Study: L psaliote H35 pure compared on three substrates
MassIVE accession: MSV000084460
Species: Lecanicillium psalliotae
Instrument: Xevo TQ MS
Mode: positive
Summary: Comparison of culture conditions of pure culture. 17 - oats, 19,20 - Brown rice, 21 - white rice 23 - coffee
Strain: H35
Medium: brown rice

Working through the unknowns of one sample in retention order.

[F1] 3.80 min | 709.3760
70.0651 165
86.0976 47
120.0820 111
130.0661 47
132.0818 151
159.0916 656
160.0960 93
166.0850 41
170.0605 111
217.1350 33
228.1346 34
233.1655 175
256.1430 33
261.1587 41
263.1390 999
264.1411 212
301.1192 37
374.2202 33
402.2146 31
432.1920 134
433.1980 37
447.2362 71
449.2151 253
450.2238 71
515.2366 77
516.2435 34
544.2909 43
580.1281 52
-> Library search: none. Formula: undetermined. Small ions: 159.0916 C10H11N2+, 132.0818 C9H10N+, 70.0651 C4H8N+.

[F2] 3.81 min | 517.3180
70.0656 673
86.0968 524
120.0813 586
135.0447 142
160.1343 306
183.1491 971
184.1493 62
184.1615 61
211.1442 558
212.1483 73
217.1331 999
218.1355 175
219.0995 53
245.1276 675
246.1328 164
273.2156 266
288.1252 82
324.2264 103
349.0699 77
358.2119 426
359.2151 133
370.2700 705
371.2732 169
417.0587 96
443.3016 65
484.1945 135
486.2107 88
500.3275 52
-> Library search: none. Formula: undetermined. Small ions: 160.1343 C8H18NO2+, 120.0813 C8H10N+, 86.0968 C5H12N+, 70.0656 C4H8N+.

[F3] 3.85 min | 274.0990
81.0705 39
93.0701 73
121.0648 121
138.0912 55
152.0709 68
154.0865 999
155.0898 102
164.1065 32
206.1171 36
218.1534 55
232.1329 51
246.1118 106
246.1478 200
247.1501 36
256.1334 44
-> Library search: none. Formula: undetermined. Small ions: 93.0701 C7H9+.

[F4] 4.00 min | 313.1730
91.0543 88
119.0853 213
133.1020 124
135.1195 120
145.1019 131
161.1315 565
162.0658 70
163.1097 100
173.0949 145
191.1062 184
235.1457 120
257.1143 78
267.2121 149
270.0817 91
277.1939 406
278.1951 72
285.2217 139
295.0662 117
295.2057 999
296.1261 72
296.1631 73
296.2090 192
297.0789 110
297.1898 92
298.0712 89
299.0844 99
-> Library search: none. Formula: undetermined. Small ions: 145.1019 C11H13+, 133.1020 C10H13+, 119.0853 C9H11+, 91.0543 C7H7+.

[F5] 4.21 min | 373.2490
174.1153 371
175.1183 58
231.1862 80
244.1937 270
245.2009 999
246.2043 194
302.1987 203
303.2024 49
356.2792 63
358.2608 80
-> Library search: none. Ranked ion formulas (unconfirmed): C22H33N2O3+ (67% of fragment height). If right, neutral C22H32N2O3, [M+H]+. If C22H33N2O3+: assigned ions: 245.2009 C16H25N2+, 231.1862 C15H23N2+.

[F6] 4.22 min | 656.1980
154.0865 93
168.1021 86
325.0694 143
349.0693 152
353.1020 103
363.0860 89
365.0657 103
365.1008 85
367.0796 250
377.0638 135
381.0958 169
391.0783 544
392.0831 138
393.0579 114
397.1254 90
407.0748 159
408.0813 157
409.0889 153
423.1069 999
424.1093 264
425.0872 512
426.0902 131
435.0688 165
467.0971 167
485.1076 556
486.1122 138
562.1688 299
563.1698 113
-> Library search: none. Ranked ion formulas (unconfirmed): C25H39NO17P+ (100% of fragment height). Small ions: 154.0865 C8H12NO2+.

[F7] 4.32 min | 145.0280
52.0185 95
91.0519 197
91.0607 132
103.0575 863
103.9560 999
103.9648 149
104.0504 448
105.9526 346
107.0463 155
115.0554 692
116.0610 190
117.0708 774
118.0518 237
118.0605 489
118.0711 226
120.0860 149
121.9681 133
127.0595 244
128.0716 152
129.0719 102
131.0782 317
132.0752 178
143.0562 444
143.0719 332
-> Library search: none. Formula: undetermined. Small ions: 52.0185 C3H2N+.

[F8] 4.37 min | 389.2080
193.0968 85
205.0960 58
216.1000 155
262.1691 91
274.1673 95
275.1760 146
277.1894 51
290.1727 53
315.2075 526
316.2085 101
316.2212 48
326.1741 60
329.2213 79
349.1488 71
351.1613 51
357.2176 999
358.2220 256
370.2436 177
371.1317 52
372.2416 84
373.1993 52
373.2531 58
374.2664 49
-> Ion formula probably C21H29N2O5+.

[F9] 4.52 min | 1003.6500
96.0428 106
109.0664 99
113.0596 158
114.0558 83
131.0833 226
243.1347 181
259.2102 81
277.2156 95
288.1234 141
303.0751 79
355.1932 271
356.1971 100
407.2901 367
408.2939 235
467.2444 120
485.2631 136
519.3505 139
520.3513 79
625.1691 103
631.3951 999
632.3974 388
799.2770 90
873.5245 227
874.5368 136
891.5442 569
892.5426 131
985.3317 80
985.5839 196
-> Likely formula C55H87NO14 ([M+NH4]+, ion C55H91N2O14+).
Assigned peaks: m/z 113.0596 C6H9O2+; m/z 114.0558 C5H8NO2+; m/z 243.1347 C11H19N2O4+; m/z 277.2156 C18H29O2+; m/z 288.1234 C16H18NO4+; m/z 355.1932 C25H25NO+•; m/z 407.2901 C23H39N2O4+; m/z 467.2444 C28H35O6+; m/z 485.2631 C24H39NO9+•; m/z 631.3951 C35H55N2O8+; m/z 873.5245 C48H75NO13+•; m/z 874.5368 C48H76NO13+; m/z 891.5442 C49H79O14+; m/z 892.5426 C48H78NO14+
Possible structures for C55H87NO14 [M+NH4]+ (probability): Umirolimus, CCOCCOC1CCC(CC(C)C2CC(=O)C(C)C=C(C)C(O)C(OC)C(=O)C(C)CC(C)C=CC=CC=C(C)C(OC)CC3CCC(C)C(O)(O3)C(=O)C(=O)N3CCCCC3C(=O)O2)CC1OC, p=48%; CCCOCCOC1CC2CCC(C)C(O)(O2)C(=O)C(=O)N2CCCCC2C(=O)OC(C(C)CC2CCC(O)C(OC)C2)CC(=O)C(C)C=C(C)C(O)C(OC)C(=O)C(C)CC(C)C=CC=CC=C1C, p=7%; COC1CC(CC(C)C2CC(=O)C(C)C=C(C)C(O)C(OC)C(=O)C(C)CC(C)C=CC=CC=C(C)C(OCCCCCO)CC3CCC(C)C(O)(O3)C(=O)C(=O)N3CCCCC3C(=O)O2)CCC1O, p=4%; CCOCCOC1CCC(CC(C)C2CC(=O)C(C)C=C(C)C(O)C(CO)C(=O)C(C)CC(C)C=CC=CC=C(C)C(OC)CC3CCC(C)C(O)(O3)C(=O)C(=O)N3CCCCC3C(=O)O2)CC1CO, p=4%; COCCCOC1CCC(CC(C)C2CC(=O)C(C)C=C(C)C(O)C(OC)C(=O)C(C)CC(C)C=CC=CC=C(C)C(OC)CC3CCC(C)C(O)(O3)C(=O)C(=O)N3CCCCC3C(=O)O2)CC1OC, p=3%; not listed, p=34%

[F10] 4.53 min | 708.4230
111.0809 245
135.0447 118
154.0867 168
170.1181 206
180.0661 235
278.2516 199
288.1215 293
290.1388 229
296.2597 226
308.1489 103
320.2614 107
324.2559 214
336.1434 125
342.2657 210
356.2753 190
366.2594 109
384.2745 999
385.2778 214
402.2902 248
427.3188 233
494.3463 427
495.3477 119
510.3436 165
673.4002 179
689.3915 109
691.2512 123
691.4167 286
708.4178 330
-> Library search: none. Formula: undetermined. Small ions: 170.1181 C9H16NO2+, 154.0867 C8H12NO2+, 111.0809 C7H11O+.

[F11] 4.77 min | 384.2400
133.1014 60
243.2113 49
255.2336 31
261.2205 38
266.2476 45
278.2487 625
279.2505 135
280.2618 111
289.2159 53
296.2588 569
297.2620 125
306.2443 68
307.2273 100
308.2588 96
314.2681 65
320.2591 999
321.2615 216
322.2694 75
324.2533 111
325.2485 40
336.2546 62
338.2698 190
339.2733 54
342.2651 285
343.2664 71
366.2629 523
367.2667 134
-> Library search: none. Ranked ion formulas (unconfirmed): C20H34NO6+ (49% of fragment height). Small ions: 133.1014 C10H13+.

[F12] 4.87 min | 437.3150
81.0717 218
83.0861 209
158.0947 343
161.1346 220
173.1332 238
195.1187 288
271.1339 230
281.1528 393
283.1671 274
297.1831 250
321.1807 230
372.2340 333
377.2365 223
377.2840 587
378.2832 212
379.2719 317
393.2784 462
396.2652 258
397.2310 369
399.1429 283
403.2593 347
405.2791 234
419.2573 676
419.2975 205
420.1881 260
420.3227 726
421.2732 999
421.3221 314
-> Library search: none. Formula: undetermined. Small ions: 173.1332 C13H17+, 83.0861 C6H11+.

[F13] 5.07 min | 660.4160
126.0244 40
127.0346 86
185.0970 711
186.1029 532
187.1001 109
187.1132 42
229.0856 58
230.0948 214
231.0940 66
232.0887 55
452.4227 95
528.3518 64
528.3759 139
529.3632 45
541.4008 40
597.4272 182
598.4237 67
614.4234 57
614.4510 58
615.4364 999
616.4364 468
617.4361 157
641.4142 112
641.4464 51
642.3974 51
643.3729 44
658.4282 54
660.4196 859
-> Ion formula probably C39H60NNaO4P+.

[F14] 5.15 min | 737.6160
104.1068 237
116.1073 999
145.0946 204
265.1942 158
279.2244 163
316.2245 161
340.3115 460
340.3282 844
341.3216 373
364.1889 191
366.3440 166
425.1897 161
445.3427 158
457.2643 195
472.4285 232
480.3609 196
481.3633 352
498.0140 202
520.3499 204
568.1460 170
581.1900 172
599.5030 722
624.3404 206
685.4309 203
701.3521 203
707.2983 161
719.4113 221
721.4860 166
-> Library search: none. Formula: undetermined. Small ions: 116.1073 C6H14NO+, 104.1068 C5H14NO+.

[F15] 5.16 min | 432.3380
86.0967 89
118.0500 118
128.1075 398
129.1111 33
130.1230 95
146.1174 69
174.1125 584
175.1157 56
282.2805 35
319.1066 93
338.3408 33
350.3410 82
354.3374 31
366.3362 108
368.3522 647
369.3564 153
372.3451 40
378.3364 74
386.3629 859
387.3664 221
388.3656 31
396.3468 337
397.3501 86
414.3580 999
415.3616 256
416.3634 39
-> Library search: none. Formula: undetermined. Small ions: 130.1230 C7H16NO+, 128.1075 C7H14NO+, 118.0500 C4H8NO3+, 86.0967 C5H12N+.

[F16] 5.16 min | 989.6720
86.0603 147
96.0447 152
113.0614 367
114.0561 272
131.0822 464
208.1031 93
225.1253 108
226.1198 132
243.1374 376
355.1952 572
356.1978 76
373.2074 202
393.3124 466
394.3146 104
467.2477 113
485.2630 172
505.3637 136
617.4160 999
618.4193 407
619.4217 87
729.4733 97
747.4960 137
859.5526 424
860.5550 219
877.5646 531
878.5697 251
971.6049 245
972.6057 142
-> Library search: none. Formula: undetermined. Small ions: 131.0822 C5H11N2O2+, 96.0447 C5H6NO+, 86.0603 C4H8NO+.

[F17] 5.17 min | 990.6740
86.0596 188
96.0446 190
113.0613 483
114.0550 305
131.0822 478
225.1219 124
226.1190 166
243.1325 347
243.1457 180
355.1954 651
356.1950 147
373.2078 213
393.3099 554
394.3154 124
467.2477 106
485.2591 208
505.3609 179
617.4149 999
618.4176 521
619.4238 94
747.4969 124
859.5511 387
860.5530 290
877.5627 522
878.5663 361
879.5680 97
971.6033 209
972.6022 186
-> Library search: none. Formula: undetermined. Small ions: 131.0822 C5H11N2O2+, 114.0550 C5H8NO2+, 96.0446 C5H6NO+, 86.0596 C4H8NO+.

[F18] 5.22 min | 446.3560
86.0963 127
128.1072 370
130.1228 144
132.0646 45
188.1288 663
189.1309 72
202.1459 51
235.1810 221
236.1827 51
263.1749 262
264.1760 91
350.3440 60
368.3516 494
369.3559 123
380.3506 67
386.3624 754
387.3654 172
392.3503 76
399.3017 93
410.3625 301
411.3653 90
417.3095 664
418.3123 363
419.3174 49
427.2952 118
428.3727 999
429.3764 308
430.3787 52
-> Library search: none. Formula: undetermined. Small ions: 130.1228 C7H16NO+, 128.1072 C7H14NO+, 86.0963 C5H12N+.

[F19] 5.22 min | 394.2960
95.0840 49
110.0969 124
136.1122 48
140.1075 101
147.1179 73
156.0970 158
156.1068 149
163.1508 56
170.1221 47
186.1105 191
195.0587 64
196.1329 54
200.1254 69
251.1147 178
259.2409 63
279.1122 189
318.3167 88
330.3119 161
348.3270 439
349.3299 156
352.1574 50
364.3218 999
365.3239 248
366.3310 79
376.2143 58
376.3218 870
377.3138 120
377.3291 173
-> Ion formula probably C23H40NO4+.
